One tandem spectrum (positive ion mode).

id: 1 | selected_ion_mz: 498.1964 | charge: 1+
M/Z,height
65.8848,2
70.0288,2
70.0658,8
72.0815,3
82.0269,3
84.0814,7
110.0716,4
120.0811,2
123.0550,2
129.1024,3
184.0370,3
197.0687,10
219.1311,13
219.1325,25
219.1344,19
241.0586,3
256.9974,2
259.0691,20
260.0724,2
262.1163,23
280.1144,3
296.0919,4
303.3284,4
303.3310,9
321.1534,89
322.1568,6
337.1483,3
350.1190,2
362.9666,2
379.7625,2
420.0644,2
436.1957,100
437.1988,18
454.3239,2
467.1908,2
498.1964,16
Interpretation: Best ion formula, uncertain: C23H32NO11+. The call may need more than this one scan. RT = 3.2 min

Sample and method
Sample origin: Vipera
Mass spectrometer: Q Exactive HF
Preparation in this study: Venom samples analysed native or reduced with TCEP; top-down LC-MS/MS on Q Exactive HF.
Study design: Top-down proteomics of venoms from twelve Turkish viper species. Each venom was analysed native and after reduction with TCEP to characterise venom proteoforms including disulfide-bonded ones.
Material: venom
Treatment: native (not reduced)
Study: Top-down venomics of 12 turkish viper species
Tags: Venom, Top-down proteomics, Top-down venomics
